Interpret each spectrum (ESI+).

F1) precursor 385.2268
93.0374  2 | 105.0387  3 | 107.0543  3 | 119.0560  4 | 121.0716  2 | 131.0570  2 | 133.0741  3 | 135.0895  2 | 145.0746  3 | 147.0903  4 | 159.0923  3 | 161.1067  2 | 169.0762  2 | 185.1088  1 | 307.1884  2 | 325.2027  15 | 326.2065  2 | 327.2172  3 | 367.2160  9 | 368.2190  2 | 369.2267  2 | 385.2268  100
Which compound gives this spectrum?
Neutral losses: H2O to 367.2160. Formula: undetermined. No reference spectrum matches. Eluted at 277 s.

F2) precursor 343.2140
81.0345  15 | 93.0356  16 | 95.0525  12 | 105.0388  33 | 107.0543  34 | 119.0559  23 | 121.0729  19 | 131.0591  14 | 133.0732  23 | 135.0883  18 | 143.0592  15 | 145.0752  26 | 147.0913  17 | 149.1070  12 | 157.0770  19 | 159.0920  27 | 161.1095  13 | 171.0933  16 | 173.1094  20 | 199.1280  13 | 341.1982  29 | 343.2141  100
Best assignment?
By mass alone: 149.1070 C9H13N2+. Formula: undetermined. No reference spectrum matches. Eluted at 279 s.

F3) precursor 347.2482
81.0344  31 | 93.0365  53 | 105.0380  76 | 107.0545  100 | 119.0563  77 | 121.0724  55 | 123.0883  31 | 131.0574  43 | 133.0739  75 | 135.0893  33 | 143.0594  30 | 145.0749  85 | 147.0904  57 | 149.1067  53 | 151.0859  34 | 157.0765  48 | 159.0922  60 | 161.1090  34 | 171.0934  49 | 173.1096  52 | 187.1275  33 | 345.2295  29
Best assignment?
By mass alone: 157.0765 C10H9N2+. Formula: undetermined. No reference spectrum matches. Eluted at 280 s.

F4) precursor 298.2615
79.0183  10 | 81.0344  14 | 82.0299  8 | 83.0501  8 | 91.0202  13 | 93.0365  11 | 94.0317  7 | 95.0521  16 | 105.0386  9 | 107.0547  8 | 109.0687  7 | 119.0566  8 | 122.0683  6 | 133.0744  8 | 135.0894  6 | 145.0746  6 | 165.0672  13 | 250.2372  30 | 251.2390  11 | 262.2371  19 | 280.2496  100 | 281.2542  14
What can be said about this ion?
Neutral losses: H2O to 280.2496. By mass alone: 79.0183 C5H3O+. Formula: undetermined. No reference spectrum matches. Eluted at 280 s.

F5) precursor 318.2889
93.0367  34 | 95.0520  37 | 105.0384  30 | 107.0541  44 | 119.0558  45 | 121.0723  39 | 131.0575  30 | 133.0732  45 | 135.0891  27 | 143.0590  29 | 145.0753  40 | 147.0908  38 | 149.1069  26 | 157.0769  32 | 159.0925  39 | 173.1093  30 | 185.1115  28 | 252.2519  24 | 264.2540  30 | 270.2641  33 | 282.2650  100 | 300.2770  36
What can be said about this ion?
Neutral losses: H2O to 300.2770. By mass alone: 149.1069 C9H13N2+. Formula: undetermined. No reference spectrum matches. Eluted at 282 s.

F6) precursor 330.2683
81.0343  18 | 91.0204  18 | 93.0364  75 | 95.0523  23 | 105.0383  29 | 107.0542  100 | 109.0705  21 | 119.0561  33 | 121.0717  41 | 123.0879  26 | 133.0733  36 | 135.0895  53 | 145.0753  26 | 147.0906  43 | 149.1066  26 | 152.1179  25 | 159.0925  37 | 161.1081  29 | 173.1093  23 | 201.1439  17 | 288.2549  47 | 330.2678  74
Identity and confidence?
Formula: undetermined. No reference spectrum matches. Eluted at 284 s.

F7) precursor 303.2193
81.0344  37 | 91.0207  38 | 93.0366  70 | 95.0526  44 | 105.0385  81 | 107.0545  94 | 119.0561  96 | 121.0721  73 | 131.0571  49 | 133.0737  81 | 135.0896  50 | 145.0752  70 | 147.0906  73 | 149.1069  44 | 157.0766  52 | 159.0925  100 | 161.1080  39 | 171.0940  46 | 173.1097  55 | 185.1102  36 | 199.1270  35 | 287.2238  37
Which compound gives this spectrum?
By mass alone: 157.0766 C10H9N2+, 149.1069 C9H13N2+. Formula: undetermined. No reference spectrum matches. Eluted at 288 s.

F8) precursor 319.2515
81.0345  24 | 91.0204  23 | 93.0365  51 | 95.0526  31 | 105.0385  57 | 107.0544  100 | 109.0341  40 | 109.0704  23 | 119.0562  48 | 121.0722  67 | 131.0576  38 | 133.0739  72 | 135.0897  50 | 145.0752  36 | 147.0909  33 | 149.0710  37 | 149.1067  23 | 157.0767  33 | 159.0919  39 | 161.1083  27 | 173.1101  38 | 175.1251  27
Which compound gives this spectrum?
Formula: undetermined. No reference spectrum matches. Eluted at 289 s.

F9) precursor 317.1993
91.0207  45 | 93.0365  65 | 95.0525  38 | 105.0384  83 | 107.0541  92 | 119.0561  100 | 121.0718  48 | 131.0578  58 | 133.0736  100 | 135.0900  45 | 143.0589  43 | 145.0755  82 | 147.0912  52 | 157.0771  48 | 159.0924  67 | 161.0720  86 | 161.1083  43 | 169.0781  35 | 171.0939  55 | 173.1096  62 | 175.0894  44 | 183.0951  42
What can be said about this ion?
By mass alone: 145.0755 C9H9N2+. Formula: undetermined. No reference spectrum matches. Eluted at 290 s.

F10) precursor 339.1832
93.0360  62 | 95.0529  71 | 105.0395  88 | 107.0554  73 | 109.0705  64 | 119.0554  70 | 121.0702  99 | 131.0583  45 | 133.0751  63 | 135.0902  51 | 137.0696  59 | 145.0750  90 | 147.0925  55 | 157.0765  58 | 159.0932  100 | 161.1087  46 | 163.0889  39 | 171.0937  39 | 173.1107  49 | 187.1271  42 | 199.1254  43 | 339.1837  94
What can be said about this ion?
By mass alone: 157.0765 C10H9N2+. Formula: undetermined. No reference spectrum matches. Eluted at 293 s.

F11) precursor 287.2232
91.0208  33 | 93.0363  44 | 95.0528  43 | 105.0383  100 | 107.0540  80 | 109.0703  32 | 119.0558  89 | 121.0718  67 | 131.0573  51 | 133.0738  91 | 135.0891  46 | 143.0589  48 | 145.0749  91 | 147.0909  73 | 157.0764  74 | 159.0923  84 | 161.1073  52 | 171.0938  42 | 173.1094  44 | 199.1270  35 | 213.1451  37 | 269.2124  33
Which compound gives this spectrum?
Neutral losses: H2O to 269.2124. By mass alone: 157.0764 C10H9N2+. Formula: undetermined. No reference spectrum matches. Eluted at 295 s.

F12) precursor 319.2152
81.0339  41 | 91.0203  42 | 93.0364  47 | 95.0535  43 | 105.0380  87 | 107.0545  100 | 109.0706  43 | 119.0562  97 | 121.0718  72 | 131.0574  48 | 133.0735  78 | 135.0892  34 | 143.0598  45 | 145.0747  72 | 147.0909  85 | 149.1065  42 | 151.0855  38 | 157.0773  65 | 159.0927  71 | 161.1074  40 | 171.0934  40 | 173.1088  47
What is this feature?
By mass alone: 143.0598 C9H7N2+, 81.0339 C5H5O+. Formula: undetermined. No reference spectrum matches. Eluted at 295 s.

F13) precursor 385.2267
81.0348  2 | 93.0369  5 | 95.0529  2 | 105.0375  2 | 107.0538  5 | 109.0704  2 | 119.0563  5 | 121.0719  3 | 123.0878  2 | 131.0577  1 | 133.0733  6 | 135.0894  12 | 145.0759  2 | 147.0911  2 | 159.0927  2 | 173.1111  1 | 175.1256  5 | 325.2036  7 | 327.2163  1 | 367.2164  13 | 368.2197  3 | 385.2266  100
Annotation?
Neutral losses: H2O to 367.2164. By mass alone: 145.0759 C9H9N2+. Formula: undetermined. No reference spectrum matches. Eluted at 307 s.

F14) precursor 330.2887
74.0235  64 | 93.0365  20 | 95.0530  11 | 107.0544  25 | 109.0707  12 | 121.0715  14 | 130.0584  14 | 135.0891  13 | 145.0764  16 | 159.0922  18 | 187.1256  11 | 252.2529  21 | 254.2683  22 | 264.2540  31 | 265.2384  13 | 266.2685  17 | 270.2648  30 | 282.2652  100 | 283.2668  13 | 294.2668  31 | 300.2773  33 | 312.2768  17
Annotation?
Neutral losses: H2O to 312.2768, CH2O to 300.2773, 2 H2O to 294.2668. By mass alone: 74.0235 C2H4NO2+. Formula: undetermined. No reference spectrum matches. Eluted at 309 s.

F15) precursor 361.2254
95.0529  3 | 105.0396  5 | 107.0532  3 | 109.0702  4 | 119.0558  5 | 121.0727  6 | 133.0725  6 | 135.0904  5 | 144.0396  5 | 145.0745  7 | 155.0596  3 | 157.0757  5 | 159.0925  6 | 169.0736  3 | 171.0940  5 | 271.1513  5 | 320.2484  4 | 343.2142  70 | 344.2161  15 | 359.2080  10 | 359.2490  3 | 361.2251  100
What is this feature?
Neutral losses: H2O to 343.2142. By mass alone: 157.0757 C10H9N2+. Formula: undetermined. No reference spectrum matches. Eluted at 311 s.

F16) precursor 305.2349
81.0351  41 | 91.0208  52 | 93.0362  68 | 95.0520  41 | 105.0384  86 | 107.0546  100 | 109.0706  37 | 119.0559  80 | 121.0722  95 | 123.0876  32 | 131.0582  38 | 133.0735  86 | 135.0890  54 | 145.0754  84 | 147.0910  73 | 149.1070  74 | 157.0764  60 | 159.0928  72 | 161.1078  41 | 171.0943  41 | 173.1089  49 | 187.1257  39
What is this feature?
By mass alone: 149.1070 C9H13N2+. Formula: undetermined. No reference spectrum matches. Eluted at 314 s.

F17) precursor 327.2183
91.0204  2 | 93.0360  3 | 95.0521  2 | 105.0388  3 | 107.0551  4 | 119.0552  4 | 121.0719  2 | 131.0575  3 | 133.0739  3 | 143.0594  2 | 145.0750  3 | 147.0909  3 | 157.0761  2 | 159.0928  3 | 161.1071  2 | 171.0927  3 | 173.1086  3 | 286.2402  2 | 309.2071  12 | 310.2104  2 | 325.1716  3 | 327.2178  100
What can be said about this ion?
Neutral losses: H2O to 309.2071. By mass alone: 157.0761 C10H9N2+. Formula: undetermined. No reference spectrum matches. Eluted at 315 s.

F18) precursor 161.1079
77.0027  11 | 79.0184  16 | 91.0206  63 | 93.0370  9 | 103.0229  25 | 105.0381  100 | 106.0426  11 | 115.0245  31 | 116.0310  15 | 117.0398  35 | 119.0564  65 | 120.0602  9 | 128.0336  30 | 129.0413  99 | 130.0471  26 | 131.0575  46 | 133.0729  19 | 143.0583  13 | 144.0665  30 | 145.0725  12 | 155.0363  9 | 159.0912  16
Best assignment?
Best ion formula, uncertain: C10H13N2+. The call may need more than this one scan. Much of the strong signal is not assigned to this ion. Eluted at 318 s.

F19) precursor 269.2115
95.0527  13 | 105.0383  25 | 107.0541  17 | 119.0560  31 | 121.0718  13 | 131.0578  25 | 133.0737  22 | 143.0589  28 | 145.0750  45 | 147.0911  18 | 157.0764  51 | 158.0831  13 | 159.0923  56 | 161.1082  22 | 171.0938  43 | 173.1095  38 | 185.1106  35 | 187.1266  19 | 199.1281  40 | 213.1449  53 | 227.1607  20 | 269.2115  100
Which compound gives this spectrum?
Formula: undetermined. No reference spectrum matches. Eluted at 320 s.

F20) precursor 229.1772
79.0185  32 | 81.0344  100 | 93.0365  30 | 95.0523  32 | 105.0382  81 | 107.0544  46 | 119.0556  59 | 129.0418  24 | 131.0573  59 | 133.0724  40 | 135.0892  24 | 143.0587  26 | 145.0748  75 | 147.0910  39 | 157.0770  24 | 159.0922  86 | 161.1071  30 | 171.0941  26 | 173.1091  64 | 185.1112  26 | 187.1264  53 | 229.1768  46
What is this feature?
Formula: undetermined. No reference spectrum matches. Eluted at 324 s.

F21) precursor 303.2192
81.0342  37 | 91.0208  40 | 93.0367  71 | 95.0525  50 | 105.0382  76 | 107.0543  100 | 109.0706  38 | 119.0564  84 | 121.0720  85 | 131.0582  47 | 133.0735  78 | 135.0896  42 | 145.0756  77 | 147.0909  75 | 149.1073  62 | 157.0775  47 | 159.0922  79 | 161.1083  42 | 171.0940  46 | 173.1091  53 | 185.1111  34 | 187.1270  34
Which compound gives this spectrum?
By mass alone: 149.1073 C9H13N2+, 145.0756 C9H9N2+. Formula: undetermined. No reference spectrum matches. Eluted at 324 s.

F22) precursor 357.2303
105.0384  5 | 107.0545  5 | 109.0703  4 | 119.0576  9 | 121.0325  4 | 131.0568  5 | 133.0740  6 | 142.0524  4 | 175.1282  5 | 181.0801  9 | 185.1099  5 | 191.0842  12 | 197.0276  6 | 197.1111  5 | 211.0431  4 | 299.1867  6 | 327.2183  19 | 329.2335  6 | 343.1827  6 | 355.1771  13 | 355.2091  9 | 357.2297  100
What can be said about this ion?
Neutral losses: CH2O to 327.2183. Formula: undetermined. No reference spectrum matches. Eluted at 325 s.

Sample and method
Organism: Sarcophyton trocheliophorum
Acquired on: maXis
Study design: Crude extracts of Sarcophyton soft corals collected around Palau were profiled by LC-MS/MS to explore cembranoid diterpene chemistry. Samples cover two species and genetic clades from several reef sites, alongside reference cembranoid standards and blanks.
Setting: West Channel
Material: soft coral crude extract
Method: C18 reverse phase, ESI positive, maXis
Latitude and longitude as deposited: 7.54 N, 134.47 E
Extract: dichloromethane-methanol (1:1)
Dataset: Sarcophyton coral samples from Palau
Repository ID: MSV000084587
